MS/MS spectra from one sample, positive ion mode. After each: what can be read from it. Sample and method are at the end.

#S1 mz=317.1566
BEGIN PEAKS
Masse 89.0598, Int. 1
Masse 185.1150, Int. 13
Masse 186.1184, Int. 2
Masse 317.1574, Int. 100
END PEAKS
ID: Ion C13H26NaO7+, likely [M+Na]+ of C13H26O7; structure open. Another ion of the same compound would help confirm this. It comes off at 284 s.
Annotated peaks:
317.1574 precursor
185.1150 C8H18NaO3+
89.0598 C4H9O2+

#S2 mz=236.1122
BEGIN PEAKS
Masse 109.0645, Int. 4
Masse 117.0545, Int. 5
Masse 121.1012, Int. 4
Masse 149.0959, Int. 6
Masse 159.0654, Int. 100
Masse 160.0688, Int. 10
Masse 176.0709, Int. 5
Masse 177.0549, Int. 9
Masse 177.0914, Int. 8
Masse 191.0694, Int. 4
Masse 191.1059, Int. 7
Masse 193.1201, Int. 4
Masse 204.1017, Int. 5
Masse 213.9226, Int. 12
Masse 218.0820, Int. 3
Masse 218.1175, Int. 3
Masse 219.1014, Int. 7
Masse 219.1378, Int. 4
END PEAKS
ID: Best ion formula, uncertain: C9H18NO6+. It comes off at 285 s.
Candidates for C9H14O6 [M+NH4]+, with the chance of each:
0.30 triacetin, CC(=O)OCC(COC(C)=O)OC(C)=O
0.70 none of these
Annotated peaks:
159.0654 C7H11O4+ loss of C2H7NO2
117.0545 C5H9O3+
109.0645 C7H9O+

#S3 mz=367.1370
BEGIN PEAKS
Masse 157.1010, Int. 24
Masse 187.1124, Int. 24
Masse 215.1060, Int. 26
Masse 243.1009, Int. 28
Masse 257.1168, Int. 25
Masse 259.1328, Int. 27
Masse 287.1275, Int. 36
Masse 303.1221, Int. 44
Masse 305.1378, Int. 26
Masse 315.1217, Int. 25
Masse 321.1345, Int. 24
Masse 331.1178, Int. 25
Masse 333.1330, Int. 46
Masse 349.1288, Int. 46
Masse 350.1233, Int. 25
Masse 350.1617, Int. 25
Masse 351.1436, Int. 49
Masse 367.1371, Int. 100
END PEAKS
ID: Likely metal adduct ion. It comes off at 285 s.

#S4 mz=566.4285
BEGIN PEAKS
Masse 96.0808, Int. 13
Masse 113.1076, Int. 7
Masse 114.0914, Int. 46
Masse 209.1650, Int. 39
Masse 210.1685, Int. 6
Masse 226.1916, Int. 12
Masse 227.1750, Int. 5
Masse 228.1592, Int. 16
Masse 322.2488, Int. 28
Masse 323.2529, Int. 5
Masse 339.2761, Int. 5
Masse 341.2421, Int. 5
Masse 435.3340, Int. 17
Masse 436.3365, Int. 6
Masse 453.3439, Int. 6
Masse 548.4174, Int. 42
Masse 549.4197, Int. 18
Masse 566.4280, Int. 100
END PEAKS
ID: Tentatively O=C1CCCCCNC(=O)CCCCCNC(=O)CCCCCNC(=O)CCCCCNC(=O)CCCCCN1 (C30H55N5O5, [M+H]+). It comes off at 286 s.
Candidates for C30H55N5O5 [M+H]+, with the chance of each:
0.57 O=C1CCCCCNC(=O)CCCCCNC(=O)CCCCCNC(=O)CCCCCNC(=O)CCCCCN1
0.43 none of these
Annotated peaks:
566.4280 precursor
548.4174 C30H54N5O4+ loss of H2O
453.3439 C24H45N4O4+
435.3340 C24H43N4O3+
339.2761 C18H35N4O2+
322.2488 C18H32N3O2+
228.1592 C12H22NO3+
227.1750 C12H23N2O2+
226.1916 C12H24N3O+
209.1650 C12H21N2O+
114.0914 C6H12NO+
113.1076 C6H13N2+
96.0808 C6H10N+

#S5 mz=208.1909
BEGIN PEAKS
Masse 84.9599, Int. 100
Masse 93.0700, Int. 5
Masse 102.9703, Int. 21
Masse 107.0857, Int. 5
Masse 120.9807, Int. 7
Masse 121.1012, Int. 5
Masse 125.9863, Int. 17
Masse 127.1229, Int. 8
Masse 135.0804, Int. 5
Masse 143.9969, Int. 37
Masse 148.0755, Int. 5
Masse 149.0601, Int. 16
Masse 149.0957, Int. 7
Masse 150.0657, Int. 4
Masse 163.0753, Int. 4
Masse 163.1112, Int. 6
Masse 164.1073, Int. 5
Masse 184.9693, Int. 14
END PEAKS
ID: Likely inorganic or metal-containing ion. This scan alone may not settle the call. It comes off at 286 s.

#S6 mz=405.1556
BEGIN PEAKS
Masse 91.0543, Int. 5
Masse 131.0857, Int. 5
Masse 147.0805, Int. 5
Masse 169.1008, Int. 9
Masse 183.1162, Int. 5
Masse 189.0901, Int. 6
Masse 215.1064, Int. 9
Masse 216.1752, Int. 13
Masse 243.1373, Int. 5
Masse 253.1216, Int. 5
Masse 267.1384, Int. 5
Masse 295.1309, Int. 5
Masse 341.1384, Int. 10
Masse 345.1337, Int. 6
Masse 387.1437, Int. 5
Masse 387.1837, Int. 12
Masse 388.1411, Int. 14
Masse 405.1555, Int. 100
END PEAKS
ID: Best ion formula, uncertain: C21H25O8+. This scan alone may not settle the call. It comes off at 287 s.
Annotated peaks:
405.1555 precursor
387.1437 C21H23O7+ loss of H2O
345.1337 C19H21O6+ loss of C2H4O2
341.1384 C20H21O5+ loss of CH2O2 + H2O
267.1384 C18H19O2+
253.1216 C17H17O2+
243.1373 C16H19O2+
215.1064 C14H15O2+
189.0901 C12H13O2+
183.1162 C14H15+
169.1008 C13H13+
147.0805 C10H11O+
131.0857 C10H11+
91.0543 C7H7+

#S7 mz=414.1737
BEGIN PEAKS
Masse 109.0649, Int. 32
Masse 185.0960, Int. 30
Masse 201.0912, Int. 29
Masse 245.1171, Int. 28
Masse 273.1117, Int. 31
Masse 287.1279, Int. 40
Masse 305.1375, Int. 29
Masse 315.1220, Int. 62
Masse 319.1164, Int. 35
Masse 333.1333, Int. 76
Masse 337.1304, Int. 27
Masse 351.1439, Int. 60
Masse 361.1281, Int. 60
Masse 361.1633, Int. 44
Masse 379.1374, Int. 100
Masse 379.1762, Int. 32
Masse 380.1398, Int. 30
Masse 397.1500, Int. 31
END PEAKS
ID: Ion C19H28NO9+, likely [M+NH4]+ of C19H24O9; structure open. This scan alone may not settle the call. It comes off at 288 s.
Annotated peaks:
397.1500 C19H25O9+ loss of NH3
379.1374 C19H23O8+ loss of H2O + NH3
361.1281 C19H21O7+ loss of 2 H2O + NH3
351.1439 C18H23O7+ loss of CH5NO2
337.1304 C17H21O7+ loss of C2H7NO2
333.1333 C18H21O6+ loss of CH7NO3
319.1164 C17H19O6+ loss of C2H9NO3
315.1220 C18H19O5+ loss of CH9NO4
305.1375 C17H21O5+
287.1279 C17H19O4+
273.1117 C16H17O4+
245.1171 C15H17O3+
201.0912 C13H13O2+
185.0960 C13H13O+
109.0649 C7H9O+

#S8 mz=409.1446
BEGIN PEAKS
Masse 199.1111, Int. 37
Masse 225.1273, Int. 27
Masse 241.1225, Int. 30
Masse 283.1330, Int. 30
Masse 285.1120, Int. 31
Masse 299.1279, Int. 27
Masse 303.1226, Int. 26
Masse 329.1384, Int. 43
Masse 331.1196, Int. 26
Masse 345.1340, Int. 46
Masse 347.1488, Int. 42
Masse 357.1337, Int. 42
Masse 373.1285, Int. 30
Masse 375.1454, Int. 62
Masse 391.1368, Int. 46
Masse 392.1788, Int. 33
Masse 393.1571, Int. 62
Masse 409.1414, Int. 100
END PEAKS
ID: Likely metal adduct ion. It comes off at 289 s.

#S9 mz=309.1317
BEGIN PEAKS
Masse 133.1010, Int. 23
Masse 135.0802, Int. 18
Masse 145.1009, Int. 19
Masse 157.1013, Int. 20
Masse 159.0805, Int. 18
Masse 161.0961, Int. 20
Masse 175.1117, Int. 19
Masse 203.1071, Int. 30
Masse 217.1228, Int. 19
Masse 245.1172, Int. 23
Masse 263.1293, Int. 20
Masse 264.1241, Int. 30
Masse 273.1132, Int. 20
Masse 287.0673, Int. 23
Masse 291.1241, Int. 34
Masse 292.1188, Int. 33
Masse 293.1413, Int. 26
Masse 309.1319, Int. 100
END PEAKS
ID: Best ion formula, uncertain: C16H21O6+. This scan alone may not settle the call. It comes off at 289 s.
Annotated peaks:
309.1319 precursor
291.1241 C16H19O5+ loss of H2O
273.1132 C16H17O4+ loss of 2 H2O
263.1293 C15H19O4+ loss of CH2O2
245.1172 C15H17O3+ loss of CH2O2 + H2O
217.1228 C14H17O2+ loss of C2H4O4
203.1071 C13H15O2+
175.1117 C12H15O+
161.0961 C11H13O+
159.0805 C11H11O+
157.1013 C12H13+
145.1009 C11H13+
135.0802 C9H11O+
133.1010 C10H13+

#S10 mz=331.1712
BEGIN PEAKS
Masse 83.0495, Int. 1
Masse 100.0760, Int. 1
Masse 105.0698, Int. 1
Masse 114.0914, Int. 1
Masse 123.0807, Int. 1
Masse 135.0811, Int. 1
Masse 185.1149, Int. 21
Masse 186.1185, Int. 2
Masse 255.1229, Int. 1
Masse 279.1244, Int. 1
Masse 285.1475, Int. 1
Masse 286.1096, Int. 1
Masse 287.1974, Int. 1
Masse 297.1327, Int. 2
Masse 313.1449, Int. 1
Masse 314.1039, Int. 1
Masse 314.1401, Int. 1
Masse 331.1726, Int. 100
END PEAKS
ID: Ion C14H28NaO7+, likely [M+Na]+ of C14H28O7; structure open. This scan alone may not settle the call. It comes off at 290 s.
Annotated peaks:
331.1726 precursor
185.1149 C8H18NaO3+
83.0495 C5H7O+

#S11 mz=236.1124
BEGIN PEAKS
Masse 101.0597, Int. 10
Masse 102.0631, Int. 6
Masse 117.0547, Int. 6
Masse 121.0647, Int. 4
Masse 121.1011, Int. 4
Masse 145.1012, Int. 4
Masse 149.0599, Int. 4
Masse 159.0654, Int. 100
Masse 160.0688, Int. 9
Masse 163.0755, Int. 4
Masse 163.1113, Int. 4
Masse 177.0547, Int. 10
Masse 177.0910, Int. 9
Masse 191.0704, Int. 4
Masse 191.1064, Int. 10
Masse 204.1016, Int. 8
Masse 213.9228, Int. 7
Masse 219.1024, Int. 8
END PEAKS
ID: Best ion formula, uncertain: C9H18NO6+. This scan alone may not settle the call. It comes off at 291 s.
Candidates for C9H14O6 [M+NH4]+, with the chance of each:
0.24 triacetin, CC(=O)OCC(COC(C)=O)OC(C)=O
0.76 none of these
Annotated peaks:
159.0654 C7H11O4+ loss of C2H7NO2
117.0547 C5H9O3+
101.0597 C5H9O2+

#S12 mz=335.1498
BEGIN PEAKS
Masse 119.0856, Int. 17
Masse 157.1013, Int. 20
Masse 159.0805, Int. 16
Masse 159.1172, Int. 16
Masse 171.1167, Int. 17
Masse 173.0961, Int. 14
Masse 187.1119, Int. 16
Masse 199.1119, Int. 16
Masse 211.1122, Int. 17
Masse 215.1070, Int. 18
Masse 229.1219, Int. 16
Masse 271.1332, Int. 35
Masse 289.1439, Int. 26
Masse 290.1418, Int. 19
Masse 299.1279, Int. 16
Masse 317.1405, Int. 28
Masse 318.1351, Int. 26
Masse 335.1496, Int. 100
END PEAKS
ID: Best ion formula, uncertain: C18H23O6+. It comes off at 292 s.
Annotated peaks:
335.1496 precursor
317.1405 C18H21O5+ loss of H2O
299.1279 C18H19O4+ loss of 2 H2O
289.1439 C17H21O4+ loss of CH2O2
271.1332 C17H19O3+ loss of CH2O2 + H2O
229.1219 C15H17O2+
215.1070 C14H15O2+
211.1122 C15H15O+
199.1119 C14H15O+
187.1119 C13H15O+
173.0961 C12H13O+
171.1167 C13H15+
159.1172 C12H15+
159.0805 C11H11O+
157.1013 C12H13+
119.0856 C9H11+

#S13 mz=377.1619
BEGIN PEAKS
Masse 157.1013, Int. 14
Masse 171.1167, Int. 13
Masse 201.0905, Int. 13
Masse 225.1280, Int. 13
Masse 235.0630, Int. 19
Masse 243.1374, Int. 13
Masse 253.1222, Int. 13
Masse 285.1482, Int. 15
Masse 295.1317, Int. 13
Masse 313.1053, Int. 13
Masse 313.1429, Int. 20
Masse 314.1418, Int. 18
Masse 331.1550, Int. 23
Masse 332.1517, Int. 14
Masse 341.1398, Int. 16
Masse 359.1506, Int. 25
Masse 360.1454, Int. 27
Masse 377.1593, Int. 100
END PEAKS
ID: Ion C20H25O7+, likely [M+H]+ of C20H24O7; structure open. It comes off at 292 s.
Annotated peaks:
377.1593 precursor
359.1506 C20H23O6+ loss of H2O
341.1398 C20H21O5+ loss of 2 H2O
331.1550 C19H23O5+ loss of CH2O2
313.1429 C19H21O4+ loss of CH2O2 + H2O
313.1053 C18H17O5+ loss of C2H8O2
295.1317 C19H19O3+ loss of CH6O4
285.1482 C18H21O3+ loss of C2H4O4
253.1222 C17H17O2+
243.1374 C16H19O2+
225.1280 C16H17O+
201.0905 C13H13O2+
171.1167 C13H15+
157.1013 C12H13+

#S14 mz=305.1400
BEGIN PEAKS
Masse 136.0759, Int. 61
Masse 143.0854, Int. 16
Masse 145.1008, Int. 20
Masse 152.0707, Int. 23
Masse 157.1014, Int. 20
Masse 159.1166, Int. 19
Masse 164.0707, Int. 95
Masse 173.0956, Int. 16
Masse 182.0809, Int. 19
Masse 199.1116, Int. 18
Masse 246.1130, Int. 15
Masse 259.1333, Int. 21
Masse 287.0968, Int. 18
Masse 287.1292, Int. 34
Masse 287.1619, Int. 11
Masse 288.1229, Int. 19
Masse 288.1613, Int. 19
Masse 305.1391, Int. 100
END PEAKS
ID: Composition C17H21O5+; not identified further. It comes off at 293 s.

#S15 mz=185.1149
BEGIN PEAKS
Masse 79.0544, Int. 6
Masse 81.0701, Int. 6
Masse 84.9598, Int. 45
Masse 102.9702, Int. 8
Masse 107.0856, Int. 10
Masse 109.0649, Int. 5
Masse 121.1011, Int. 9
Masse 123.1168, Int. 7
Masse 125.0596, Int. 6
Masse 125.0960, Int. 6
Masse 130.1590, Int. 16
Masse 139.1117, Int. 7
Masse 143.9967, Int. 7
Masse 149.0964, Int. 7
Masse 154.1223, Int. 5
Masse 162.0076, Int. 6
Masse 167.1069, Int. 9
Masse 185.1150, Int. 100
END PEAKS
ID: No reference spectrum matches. No confident formula. It comes off at 295 s.

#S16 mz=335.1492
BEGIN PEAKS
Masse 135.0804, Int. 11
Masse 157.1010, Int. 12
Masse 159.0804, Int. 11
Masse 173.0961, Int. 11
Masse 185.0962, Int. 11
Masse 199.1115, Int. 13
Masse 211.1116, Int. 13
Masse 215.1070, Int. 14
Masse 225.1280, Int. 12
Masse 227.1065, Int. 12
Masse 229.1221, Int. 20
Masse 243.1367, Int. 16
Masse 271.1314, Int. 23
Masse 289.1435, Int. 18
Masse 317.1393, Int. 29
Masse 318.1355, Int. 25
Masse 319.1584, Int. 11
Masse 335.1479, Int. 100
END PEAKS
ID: Ion C18H23O6+, likely [M+H]+ of C18H22O6; structure open. It comes off at 297 s.
Annotated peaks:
335.1479 precursor
317.1393 C18H21O5+ loss of H2O
289.1435 C17H21O4+ loss of CH2O2
271.1314 C17H19O3+ loss of CH2O2 + H2O
243.1367 C16H19O2+ loss of C2H4O4
229.1221 C15H17O2+
227.1065 C15H15O2+
225.1280 C16H17O+
215.1070 C14H15O2+
211.1116 C15H15O+
199.1115 C14H15O+
185.0962 C13H13O+
173.0961 C12H13O+
159.0804 C11H11O+
157.1010 C12H13+
135.0804 C9H11O+

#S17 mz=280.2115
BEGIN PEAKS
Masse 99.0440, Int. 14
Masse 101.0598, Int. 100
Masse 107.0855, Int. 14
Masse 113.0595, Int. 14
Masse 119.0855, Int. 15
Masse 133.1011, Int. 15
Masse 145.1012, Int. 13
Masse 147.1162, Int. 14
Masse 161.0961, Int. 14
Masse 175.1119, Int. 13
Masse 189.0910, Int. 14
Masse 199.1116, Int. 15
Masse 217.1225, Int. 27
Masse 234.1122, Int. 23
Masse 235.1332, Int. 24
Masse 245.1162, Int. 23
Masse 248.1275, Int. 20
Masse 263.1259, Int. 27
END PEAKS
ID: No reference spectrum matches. Tentative formulas, best first: C13H30NO5+ 0.09. It comes off at 299 s.

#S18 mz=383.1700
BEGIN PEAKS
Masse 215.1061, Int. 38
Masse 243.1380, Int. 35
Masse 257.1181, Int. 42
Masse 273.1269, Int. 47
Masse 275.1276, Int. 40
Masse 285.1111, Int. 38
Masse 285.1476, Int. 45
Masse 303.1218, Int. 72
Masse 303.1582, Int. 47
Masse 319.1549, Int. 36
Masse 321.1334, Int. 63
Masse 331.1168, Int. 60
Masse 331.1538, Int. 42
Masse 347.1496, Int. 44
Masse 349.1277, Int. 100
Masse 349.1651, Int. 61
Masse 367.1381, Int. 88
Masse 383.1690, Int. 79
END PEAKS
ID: Ion C19H27O8+, likely [M+H]+ of C19H26O8; structure open. It comes off at 300 s.
Annotated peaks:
383.1690 precursor
367.1381 C18H23O8+ loss of CH4
349.1277 C18H21O7+ loss of CH6O
347.1496 C19H23O6+ loss of 2 H2O
331.1168 C18H19O6+ loss of CH8O2
321.1334 C17H21O6+ loss of C2H6O2
319.1549 C18H23O5+ loss of CH2O2 + H2O
303.1582 C18H23O4+ loss of CH4O4
303.1218 C17H19O5+ loss of C2H8O3
285.1476 C18H21O3+ loss of CH6O5
285.1111 C17H17O4+ loss of C2H10O4
275.1276 C16H19O4+
257.1181 C16H17O3+
243.1380 C16H19O2+
215.1061 C14H15O2+

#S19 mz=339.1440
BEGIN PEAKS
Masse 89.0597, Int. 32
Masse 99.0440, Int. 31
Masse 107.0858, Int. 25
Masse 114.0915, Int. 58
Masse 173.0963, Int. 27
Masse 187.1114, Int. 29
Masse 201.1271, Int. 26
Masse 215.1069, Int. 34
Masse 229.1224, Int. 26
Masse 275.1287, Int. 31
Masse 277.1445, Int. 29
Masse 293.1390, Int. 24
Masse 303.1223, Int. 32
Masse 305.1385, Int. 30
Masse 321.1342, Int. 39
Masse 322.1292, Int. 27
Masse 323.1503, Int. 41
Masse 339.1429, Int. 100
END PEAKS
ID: Ion C17H23O7+, likely [M+H]+ of C17H22O7; structure open. It comes off at 302 s.
Annotated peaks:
339.1429 precursor
321.1342 C17H21O6+ loss of H2O
303.1223 C17H19O5+ loss of 2 H2O
293.1390 C16H21O5+ loss of CH2O2
277.1445 C16H21O4+ loss of CH2O3
275.1287 C16H19O4+ loss of CH2O2 + H2O
229.1224 C15H17O2+
215.1069 C14H15O2+
201.1271 C14H17O+
187.1114 C13H15O+
173.0963 C12H13O+
107.0858 C8H11+
99.0440 C5H7O2+
89.0597 C4H9O2+

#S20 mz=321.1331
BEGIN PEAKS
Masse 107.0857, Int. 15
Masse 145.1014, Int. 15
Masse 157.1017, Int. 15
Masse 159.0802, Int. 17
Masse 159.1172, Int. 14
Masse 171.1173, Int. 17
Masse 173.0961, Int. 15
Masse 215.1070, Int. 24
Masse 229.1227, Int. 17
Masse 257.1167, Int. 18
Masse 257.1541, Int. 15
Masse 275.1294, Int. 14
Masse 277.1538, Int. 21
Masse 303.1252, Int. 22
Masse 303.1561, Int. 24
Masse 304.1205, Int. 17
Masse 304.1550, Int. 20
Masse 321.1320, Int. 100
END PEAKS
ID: Ion C17H21O6+, likely [M+H]+ of C17H20O6; structure open. It comes off at 302 s.
Annotated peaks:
321.1320 precursor
275.1294 C16H19O4+ loss of CH2O2
257.1167 C16H17O3+ loss of CH2O2 + H2O
229.1227 C15H17O2+ loss of C2H4O4
215.1070 C14H15O2+
173.0961 C12H13O+
171.1173 C13H15+
159.1172 C12H15+
159.0802 C11H11O+
157.1017 C12H13+
145.1014 C11H13+
107.0857 C8H11+

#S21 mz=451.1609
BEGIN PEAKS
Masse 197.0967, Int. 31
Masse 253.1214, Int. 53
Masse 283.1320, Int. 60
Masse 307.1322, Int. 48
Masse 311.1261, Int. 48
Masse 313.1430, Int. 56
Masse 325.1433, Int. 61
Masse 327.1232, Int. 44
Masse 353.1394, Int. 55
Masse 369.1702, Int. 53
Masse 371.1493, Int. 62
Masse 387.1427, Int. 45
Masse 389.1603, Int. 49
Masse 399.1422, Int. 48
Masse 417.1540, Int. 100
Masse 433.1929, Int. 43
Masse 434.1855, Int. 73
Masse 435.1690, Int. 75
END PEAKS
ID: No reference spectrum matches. No confident formula. It comes off at 302 s.

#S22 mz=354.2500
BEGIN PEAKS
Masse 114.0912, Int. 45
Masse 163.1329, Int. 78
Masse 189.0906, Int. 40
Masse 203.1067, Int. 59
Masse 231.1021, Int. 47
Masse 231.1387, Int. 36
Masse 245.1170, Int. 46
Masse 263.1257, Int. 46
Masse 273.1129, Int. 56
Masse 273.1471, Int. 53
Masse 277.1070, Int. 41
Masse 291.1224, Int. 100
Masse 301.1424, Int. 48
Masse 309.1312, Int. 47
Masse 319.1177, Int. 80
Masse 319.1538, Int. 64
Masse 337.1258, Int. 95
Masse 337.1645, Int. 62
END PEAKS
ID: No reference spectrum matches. No confident formula. Low-mass fragments fit 163.1329 C8H19O3+. It comes off at 302 s.

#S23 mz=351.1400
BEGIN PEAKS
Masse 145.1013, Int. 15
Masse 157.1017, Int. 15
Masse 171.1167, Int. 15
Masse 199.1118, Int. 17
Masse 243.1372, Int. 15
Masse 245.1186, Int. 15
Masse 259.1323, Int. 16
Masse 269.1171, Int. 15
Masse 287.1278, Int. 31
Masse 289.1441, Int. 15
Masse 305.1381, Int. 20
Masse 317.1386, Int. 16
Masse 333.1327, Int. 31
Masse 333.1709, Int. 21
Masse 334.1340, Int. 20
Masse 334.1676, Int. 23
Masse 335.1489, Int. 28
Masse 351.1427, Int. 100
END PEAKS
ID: Likely metal adduct ion. It comes off at 303 s.

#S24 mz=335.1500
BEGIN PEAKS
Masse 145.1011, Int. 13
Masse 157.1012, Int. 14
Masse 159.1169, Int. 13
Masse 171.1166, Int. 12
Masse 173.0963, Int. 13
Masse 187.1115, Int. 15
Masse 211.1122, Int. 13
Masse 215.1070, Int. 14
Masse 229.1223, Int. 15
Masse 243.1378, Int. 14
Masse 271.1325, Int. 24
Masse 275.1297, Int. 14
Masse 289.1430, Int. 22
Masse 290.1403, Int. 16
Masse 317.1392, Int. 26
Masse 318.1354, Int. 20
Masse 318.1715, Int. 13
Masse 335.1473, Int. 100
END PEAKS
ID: Best ion formula, uncertain: C18H23O6+. It comes off at 304 s.
Annotated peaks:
335.1473 precursor
317.1392 C18H21O5+ loss of H2O
289.1430 C17H21O4+ loss of CH2O2
275.1297 C16H19O4+ loss of C2H4O2
271.1325 C17H19O3+ loss of CH2O2 + H2O
243.1378 C16H19O2+ loss of C2H4O4
229.1223 C15H17O2+
215.1070 C14H15O2+
211.1122 C15H15O+
187.1115 C13H15O+
173.0963 C12H13O+
171.1166 C13H15+
159.1169 C12H15+
157.1012 C12H13+
145.1011 C11H13+

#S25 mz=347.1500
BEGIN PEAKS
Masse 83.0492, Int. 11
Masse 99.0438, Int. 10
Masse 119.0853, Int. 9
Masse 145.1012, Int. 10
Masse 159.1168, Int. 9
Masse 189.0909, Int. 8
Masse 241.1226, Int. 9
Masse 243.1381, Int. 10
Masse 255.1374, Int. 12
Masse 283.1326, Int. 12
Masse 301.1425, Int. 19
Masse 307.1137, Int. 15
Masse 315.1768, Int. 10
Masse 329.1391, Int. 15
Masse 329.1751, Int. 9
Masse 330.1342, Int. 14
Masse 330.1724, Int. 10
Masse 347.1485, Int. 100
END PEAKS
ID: Best ion formula, uncertain: C19H23O6+. It comes off at 304 s.
Annotated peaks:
347.1485 precursor
329.1391 C19H21O5+ loss of H2O
301.1425 C18H21O4+ loss of CH2O2
283.1326 C18H19O3+ loss of CH2O2 + H2O
255.1374 C17H19O2+ loss of C2H4O4
243.1381 C16H19O2+
241.1226 C16H17O2+
189.0909 C12H13O2+
159.1168 C12H15+
145.1012 C11H13+
119.0853 C9H11+
99.0438 C5H7O2+
83.0492 C5H7O+

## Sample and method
Source given for the study: environmental samples
Acquired on: Q Exactive
Preparation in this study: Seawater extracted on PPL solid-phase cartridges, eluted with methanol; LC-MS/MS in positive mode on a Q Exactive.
This injection: material: seawater dissolved organic matter; extract: PPL solid-phase extraction; method: positive mode
Data set: Marine DOM Hawaii K-Bay Survey
Tags: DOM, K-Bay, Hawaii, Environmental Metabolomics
